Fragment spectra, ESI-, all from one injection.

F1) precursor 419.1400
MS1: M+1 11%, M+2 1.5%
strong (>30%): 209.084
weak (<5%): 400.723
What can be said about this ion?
Best ion formula, uncertain: C14H27O14-. This ion alone may not settle the call. tR 828 s. Collision energy 35.

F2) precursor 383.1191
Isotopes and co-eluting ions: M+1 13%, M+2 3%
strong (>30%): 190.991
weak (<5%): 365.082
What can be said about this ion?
Best ion formula, uncertain: C14H23O12-. This scan alone may not settle the call. Some main peaks are unassigned, so the spectrum may be mixed. tR 827 s. Collision energy 35.

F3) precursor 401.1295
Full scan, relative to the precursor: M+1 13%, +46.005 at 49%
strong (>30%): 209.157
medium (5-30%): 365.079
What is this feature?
Best ion formula, uncertain: C14H25O13-. This ion alone may not settle the call. Some main peaks are unassigned, so the spectrum may be mixed. tR 825 s. Collision energy 35.

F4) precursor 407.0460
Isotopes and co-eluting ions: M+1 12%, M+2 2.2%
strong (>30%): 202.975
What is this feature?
Likely inorganic or metal-containing ion. Estimated probability 0.65. tR 857 s. Collision energy 35.

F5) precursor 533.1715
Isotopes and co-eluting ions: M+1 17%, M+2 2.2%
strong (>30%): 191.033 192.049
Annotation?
Best ion formula, uncertain: C19H33O17-. This scan alone may not settle the call. Some main peaks are unassigned, so the spectrum may be mixed. tR 824 s. Collision energy 35.

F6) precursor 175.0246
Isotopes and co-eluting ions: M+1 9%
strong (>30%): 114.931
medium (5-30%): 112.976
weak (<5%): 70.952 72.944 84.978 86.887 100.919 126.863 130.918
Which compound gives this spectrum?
Best ion formula, uncertain: C6H7O6-. This scan alone may not settle the call. Some main peaks are unassigned, so the spectrum may be mixed. tR 833 s. Collision energy 35.

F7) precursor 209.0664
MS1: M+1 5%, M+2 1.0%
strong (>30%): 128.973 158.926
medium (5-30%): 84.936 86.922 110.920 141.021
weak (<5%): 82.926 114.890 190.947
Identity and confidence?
Composition C7H13O7-; not identified further. This scan alone may not settle the call. Some main peaks are unassigned, so the spectrum may be mixed. tR 828 s. Collision energy 35.

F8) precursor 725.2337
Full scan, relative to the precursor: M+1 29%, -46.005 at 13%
strong (>30%): 383.185 [C23H27O5-]
weak (<5%): 549.133
Identity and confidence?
Best ion formula, uncertain: C26H45O23-. Estimated probability 0.78. tR 843 s. Collision energy 35.

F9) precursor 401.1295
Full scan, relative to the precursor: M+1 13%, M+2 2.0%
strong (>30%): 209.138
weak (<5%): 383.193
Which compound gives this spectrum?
Best ion formula, uncertain: C14H25O13-. This scan alone may not settle the call. tR 829 s. Collision energy 35.

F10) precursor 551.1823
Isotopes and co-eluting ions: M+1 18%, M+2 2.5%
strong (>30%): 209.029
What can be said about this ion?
Best ion formula, uncertain: C19H35O18-. This ion alone may not settle the call. tR 830 s. Collision energy 35.

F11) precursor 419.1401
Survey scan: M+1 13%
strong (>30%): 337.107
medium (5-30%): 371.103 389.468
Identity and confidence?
Best ion formula, uncertain: C14H27O14-. This ion alone may not settle the call. Some main peaks are unassigned, so the spectrum may be mixed. tR 827 s. Collision energy 35.

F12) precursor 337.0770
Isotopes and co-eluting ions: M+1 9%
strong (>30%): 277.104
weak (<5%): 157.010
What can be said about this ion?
Composition C12H17O11-; not identified further. This scan alone may not settle the call. Some main peaks are unassigned, so the spectrum may be mixed. tR 834 s. Collision energy 35.

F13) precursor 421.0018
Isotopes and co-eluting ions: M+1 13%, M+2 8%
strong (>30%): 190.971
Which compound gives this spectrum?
Likely inorganic or metal-containing ion. Estimated probability 0.65. tR 884 s. Collision energy 35.

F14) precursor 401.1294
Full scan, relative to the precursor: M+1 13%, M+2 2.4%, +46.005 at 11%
strong (>30%): 191.214 209.009 [C9H5O6- loss of C5H20O7]
Best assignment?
Best ion formula, uncertain: C14H25O13-. This ion alone may not settle the call. Estimated probability 0.58. tR 826 s. Collision energy 35.

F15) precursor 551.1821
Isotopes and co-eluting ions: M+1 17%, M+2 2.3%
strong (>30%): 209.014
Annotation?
Best ion formula, uncertain: C19H35O18-. This ion alone may not settle the call. tR 827 s. Collision energy 35.

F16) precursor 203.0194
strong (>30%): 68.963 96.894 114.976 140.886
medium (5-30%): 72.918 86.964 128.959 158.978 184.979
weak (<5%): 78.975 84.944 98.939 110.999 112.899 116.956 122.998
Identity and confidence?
Likely inorganic or metal-containing ion. Estimated probability 0.65. The spectrum may be mixed. tR 853 s. Collision energy 35.

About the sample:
Listed for the study as a whole: Petroselinum crispum, blank sample
Mass spectrometer: LTQ-FT (Thermo Fisher Scientific)
Sample metadata: tissue: shoot; organism: Petroselinum crispum; treatment: cultivation shelf grown, 34S labeled
Data set: LC-MS analysis of parsley
Accession: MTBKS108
